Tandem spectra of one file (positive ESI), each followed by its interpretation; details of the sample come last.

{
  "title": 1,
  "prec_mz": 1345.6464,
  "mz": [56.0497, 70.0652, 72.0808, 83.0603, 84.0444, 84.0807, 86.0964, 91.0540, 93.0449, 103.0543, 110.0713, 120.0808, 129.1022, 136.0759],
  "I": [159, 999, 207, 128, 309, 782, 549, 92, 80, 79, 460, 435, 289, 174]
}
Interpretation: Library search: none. No formula scored well. By mass alone: 136.0759 C8H10NO+, 129.1022 C6H13N2O+, 120.0808 C8H10N+, 110.0713 C5H8N3+, 103.0543 C8H7+, 93.0449 C5H5N2+, 91.0540 C7H7+, 86.0964 C5H12N+, 84.0807 C5H10N+, 84.0444 C4H6NO+, 83.0603 C4H7N2+, 72.0808 C4H10N+, 70.0652 C4H8N+, 56.0497 C3H6N+. Retention time: 326 s.

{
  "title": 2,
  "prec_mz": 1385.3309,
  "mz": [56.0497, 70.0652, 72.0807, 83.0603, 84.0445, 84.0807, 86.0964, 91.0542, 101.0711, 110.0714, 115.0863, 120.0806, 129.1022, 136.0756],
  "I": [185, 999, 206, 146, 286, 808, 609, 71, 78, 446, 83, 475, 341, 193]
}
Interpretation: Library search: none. No formula scored well. By mass alone: 136.0756 C8H10NO+, 129.1022 C6H13N2O+, 120.0806 C8H10N+, 115.0863 C5H11N2O+, 110.0714 C5H8N3+, 101.0711 C4H9N2O+, 91.0542 C7H7+, 86.0964 C5H12N+, 84.0807 C5H10N+, 84.0445 C4H6NO+, 83.0603 C4H7N2+, 72.0807 C4H10N+, 70.0652 C4H8N+, 56.0497 C3H6N+. Retention time: 326 s.

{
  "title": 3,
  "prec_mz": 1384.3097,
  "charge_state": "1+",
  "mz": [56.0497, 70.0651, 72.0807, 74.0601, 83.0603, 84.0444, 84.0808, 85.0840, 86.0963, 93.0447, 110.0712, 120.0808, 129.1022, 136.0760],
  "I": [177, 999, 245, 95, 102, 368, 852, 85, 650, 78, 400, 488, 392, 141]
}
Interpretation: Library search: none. No formula scored well. By mass alone: 136.0760 C8H10NO+, 129.1022 C6H13N2O+, 120.0808 C8H10N+, 110.0712 C5H8N3+, 93.0447 C5H5N2+, 86.0963 C5H12N+, 84.0808 C5H10N+, 84.0444 C4H6NO+, 83.0603 C4H7N2+, 74.0601 C3H8NO+, 72.0807 C4H10N+, 70.0651 C4H8N+, 56.0497 C3H6N+. Retention time: 325 s.

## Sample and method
Organism: Mus musculus
MS platform: Q Exactive
Study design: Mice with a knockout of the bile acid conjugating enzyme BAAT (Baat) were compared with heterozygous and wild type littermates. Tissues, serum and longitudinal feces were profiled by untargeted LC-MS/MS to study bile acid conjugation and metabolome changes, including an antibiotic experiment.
Material: blood serum
Extract: 70% methanol
Dataset: BAAT knockout mouse metabolome
